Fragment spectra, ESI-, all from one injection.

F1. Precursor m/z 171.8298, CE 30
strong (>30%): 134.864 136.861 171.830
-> Reads as inorganic or metal-containing ion. A better scan would help confirm this. tR 12 s.

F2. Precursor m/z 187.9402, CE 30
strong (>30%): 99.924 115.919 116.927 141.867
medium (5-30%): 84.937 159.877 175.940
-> Reads as inorganic or metal-containing ion. tR 2 s.

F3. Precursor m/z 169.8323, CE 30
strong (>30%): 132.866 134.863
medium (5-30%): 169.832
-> Reads as inorganic or metal-containing ion. A better scan would help confirm this. tR 7 s.

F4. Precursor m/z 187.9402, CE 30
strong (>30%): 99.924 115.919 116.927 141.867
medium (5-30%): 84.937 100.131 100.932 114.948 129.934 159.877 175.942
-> Reads as inorganic or metal-containing ion. tR 15 s.

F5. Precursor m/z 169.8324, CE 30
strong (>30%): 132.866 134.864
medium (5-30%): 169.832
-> Reads as inorganic or metal-containing ion. A better scan would help confirm this. tR 1 s.

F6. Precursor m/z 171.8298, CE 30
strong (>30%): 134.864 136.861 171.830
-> Reads as inorganic or metal-containing ion. A better scan would help confirm this. tR 8 s.

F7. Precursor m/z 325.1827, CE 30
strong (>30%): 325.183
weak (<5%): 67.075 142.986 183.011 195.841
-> Best ion formula, uncertain: C18H29O3S-. tR 17 s.

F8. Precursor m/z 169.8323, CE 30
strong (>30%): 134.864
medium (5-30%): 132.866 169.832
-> Reads as inorganic or metal-containing ion. A better scan would help confirm this. tR 4 s.

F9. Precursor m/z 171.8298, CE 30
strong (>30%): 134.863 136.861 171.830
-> Reads as inorganic or metal-containing ion. A better scan would help confirm this. tR 5 s.

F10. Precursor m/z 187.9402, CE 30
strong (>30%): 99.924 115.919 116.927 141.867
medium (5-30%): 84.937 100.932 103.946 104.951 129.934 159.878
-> Reads as inorganic or metal-containing ion. tR 6 s.

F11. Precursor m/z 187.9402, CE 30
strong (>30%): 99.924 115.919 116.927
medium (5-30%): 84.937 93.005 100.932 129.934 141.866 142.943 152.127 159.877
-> Reads as inorganic or metal-containing ion. tR 18 s.

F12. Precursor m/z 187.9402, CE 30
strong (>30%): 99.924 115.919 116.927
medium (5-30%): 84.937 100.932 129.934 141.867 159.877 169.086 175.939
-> Reads as inorganic or metal-containing ion. tR 9 s.

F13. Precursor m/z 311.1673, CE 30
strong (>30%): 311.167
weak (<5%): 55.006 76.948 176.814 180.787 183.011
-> Tentatively C11-LAS, CCCCCCC(CCCC)c1ccc(S(=O)(=O)O)cc1 or a related isomer (C17H28O3S, [M-H]-). tR 6 s.

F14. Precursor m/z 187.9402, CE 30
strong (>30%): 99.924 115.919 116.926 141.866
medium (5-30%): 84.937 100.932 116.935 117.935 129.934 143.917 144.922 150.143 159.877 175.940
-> Reads as inorganic or metal-containing ion. tR 12 s.

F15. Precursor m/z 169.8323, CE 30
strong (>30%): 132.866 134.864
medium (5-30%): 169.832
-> Reads as inorganic or metal-containing ion. A better scan would help confirm this. tR 20 s.

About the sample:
Acquired on: Thermo Q Exactive Plus Orbitrap
Sample: method: HILIC, negative mode; run type: pooled QC; material: Jejunum
Title: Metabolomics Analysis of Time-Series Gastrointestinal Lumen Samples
